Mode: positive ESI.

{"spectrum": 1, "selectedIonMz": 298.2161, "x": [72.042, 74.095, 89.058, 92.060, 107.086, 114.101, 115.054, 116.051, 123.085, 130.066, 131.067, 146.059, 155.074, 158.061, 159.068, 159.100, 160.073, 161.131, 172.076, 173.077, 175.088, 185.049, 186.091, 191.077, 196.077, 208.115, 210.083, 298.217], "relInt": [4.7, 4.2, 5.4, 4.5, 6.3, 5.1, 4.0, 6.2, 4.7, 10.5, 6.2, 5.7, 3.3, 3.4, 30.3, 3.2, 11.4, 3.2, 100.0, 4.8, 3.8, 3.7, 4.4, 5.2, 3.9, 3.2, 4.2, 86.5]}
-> Likely formula C20H27NO ([M+H]+, ion C20H28NO+). This scan alone may not settle the call. (p = 0.92). It comes off at 15.9 min.
Peaks:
m/z 107.086 C8H11+ loss of C12H17NO
m/z 115.054 C9H7+ loss of C11H21NO
m/z 130.066 C9H8N+ loss of C11H20O
m/z 146.059 C9H8NO+ loss of C11H20
m/z 159.068 C10H9NO+•
m/z 172.076 C11H10NO+ loss of C9H18
m/z 186.091 C12H12NO+ loss of C8H16
m/z 298.217 C20H28NO+ (precursor)
Structure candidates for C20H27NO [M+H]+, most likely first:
2-[(Z)-undec-4-enyl]-1H-quinolin-4-one, CCCCCCC=CCCCc1cc(=O)c2ccccc2[nH]1 0.29
2-undec-3-enyl-1H-quinolin-4-one, CCCCCCCC=CCCc1cc(=O)c2ccccc2[nH]1 0.04
3-ethyl-2-[(E)-non-2-enyl]-3H-quinolin-4-one, CCCCCCC=CCC1=Nc2ccccc2C(=O)C1CC 0.03
none of these 0.64

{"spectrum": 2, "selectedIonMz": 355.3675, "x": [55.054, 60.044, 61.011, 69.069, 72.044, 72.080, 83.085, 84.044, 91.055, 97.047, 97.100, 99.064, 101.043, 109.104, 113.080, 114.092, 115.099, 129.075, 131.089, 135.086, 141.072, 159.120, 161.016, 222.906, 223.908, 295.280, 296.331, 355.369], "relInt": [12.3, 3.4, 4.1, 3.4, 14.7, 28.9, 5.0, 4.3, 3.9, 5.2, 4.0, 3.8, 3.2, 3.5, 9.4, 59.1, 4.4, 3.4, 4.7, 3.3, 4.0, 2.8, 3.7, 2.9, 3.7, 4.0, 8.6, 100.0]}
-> Likely formula C22H46N2O ([M+H]+, ion C22H47N2O+). (p = 0.78). It comes off at 15.9 min.
Peaks:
m/z 55.054 C4H7+
m/z 60.044 C2H6NO+
m/z 72.044 C3H6NO+
m/z 72.080 C4H10N+
m/z 83.085 C6H11+
m/z 84.044 C4H6NO+
m/z 91.055 C7H7+
m/z 114.092 C6H12NO+
m/z 296.331 C20H42N+ loss of C2H5NO
m/z 355.369 C22H47N2O+ (precursor)

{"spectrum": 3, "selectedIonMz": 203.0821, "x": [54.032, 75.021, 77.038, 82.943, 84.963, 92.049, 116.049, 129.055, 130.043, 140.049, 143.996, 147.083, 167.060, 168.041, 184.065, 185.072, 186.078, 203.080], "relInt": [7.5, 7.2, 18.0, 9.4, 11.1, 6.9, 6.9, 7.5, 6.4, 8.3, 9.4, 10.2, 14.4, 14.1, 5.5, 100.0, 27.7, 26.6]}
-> Likely formula C11H10N2O2 ([M+H]+, ion C11H11N2O2+). (p = 0.87). It comes off at 15.9 min.
Peaks:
m/z 77.038 C6H5+ loss of C5H6N2O2
m/z 92.049 C6H6N+ loss of C5H5NO2
m/z 116.049 C8H6N+ loss of C3H5NO2
m/z 140.049 C10H6N+ loss of CH5NO2
m/z 167.060 C11H7N2+ loss of 2 H2O
m/z 185.072 C11H9N2O+ loss of H2O
m/z 203.080 C11H11N2O2+ (precursor)
Structure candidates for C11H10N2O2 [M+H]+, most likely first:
1,6-diaminonaphthalene-2-carboxylic acid, Nc1ccc2c(N)c(C(=O)O)ccc2c1 0.34
Vasicinone, O=c1c2ccccc2nc2n1CCC2O 0.20
none of these 0.46

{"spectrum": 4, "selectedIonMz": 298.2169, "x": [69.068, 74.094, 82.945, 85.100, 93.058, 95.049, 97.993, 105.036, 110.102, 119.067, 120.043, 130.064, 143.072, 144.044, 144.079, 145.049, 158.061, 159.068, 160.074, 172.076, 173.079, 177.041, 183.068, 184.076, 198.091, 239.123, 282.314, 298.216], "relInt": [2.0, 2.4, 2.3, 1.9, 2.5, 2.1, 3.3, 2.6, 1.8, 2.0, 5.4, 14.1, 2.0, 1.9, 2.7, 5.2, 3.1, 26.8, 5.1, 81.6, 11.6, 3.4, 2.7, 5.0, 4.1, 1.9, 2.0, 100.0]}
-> Likely formula C20H27NO ([M+H]+, ion C20H28NO+). This scan alone may not settle the call. (p = 0.92). It comes off at 15.9 min.
Peaks:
m/z 159.068 C10H9NO+•
m/z 172.076 C11H10NO+ loss of C9H18
m/z 184.076 C12H10NO+ loss of C8H18
m/z 198.091 C13H12NO+ loss of C7H16
m/z 298.216 C20H28NO+ (precursor)
Structure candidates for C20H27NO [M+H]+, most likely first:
2-[(Z)-undec-4-enyl]-1H-quinolin-4-one, CCCCCCC=CCCCc1cc(=O)c2ccccc2[nH]1 0.29
2-undec-3-enyl-1H-quinolin-4-one, CCCCCCCC=CCCc1cc(=O)c2ccccc2[nH]1 0.04
3-ethyl-2-[(E)-non-2-enyl]-3H-quinolin-4-one, CCCCCCC=CCC1=Nc2ccccc2C(=O)C1CC 0.03
none of these 0.64

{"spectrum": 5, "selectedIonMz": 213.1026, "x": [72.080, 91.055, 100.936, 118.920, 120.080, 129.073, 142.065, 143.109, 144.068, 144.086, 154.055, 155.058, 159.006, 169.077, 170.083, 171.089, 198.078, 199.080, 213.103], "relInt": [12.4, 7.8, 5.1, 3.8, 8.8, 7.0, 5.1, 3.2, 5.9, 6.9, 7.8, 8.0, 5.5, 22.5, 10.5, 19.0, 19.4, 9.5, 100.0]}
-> Likely formula C13H12N2O ([M+H]+, ion C13H13N2O+). It comes off at 15.9 min.

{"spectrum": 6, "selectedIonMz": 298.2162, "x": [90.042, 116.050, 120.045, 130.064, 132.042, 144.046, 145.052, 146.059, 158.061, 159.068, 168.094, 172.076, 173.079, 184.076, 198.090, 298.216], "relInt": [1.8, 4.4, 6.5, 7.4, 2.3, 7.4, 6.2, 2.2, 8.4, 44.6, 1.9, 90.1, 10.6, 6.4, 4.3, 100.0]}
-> [M+H]+ of C20H27NO; a weak lead is CCCCCCCCC=CCc1cc(=O)c2ccccc2[nH]1 or something close to it. Likely class: Quinolines and derivatives. (p = 0.50). It comes off at 15.9 min.
Peaks:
m/z 116.050 C8H6N+ loss of C12H22O
m/z 120.045 C7H6NO+ loss of C13H22
m/z 130.064 C9H8N+ loss of C11H20O
m/z 158.061 C10H8NO+ loss of C10H20
m/z 159.068 C10H9NO+•
m/z 172.076 C11H10NO+ loss of C9H18
m/z 184.076 C12H10NO+ loss of C8H18
m/z 298.216 C20H28NO+ (precursor)
Structure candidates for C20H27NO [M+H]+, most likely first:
CCCCCCCCC=CCc1cc(=O)c2ccccc2[nH]1 0.50
2-[(E)-dec-1-enyl]-1-methylquinolin-4-one, CCCCCCCCC=Cc1cc(=O)c2ccccc2n1C 0.06
2-octyl-1-prop-1-enylquinolin-4-one, CC=Cn1c(CCCCCCCC)cc(=O)c2ccccc21 0.04
none of these 0.40

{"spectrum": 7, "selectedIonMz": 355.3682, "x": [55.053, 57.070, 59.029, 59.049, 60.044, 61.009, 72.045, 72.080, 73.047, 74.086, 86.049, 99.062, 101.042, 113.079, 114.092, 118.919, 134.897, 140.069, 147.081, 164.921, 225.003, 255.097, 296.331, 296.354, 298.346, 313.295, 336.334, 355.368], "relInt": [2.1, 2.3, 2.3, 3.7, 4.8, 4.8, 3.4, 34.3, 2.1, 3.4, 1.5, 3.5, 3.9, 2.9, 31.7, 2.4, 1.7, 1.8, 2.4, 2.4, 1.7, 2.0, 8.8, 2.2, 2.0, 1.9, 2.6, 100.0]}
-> Likely formula C22H46N2O ([M+H]+, ion C22H47N2O+). (p = 0.79). It comes off at 15.9 min.
Peaks:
m/z 57.070 C4H9+
m/z 59.049 C3H7O+
m/z 60.044 C2H6NO+
m/z 72.045 C3H6NO+
m/z 72.080 C4H10N+
m/z 114.092 C6H12NO+
m/z 296.331 C20H42N+ loss of C2H5NO
m/z 298.346 C20H44N+ loss of C2H3NO
m/z 355.368 C22H47N2O+ (precursor)

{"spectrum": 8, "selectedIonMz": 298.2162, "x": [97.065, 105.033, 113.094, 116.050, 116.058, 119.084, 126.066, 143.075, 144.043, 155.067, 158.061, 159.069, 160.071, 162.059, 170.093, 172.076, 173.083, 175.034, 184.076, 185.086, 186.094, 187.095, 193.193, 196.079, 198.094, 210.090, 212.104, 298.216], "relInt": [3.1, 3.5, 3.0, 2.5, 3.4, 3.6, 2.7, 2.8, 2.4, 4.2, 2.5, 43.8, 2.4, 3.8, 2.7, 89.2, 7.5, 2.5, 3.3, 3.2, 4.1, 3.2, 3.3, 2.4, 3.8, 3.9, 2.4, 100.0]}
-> Likely formula C20H27NO ([M+H]+, ion C20H28NO+). This scan alone may not settle the call. (p = 0.91). It comes off at 15.9 min.
Peaks:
m/z 159.069 C10H9NO+•
m/z 172.076 C11H10NO+ loss of C9H18
m/z 298.216 C20H28NO+ (precursor)
Structure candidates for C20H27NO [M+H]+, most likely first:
2-[(Z)-undec-4-enyl]-1H-quinolin-4-one, CCCCCCC=CCCCc1cc(=O)c2ccccc2[nH]1 0.31
2-undec-3-enyl-1H-quinolin-4-one, CCCCCCCC=CCCc1cc(=O)c2ccccc2[nH]1 0.06
2-[(Z)-dec-3-enyl]-1-methylquinolin-4-one, CCCCCCC=CCCc1cc(=O)c2ccccc2n1C 0.04
none of these 0.59

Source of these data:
Source: Pseudomonas aeruginosa
Instrument: timsTOF Pro
Material: bacterial cell pellet
Method: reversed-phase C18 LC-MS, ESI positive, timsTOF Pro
Strain: isolate ZG316717
Extract: methanol
Medium: LB medium
Time: grown to OD600 about 2
Study: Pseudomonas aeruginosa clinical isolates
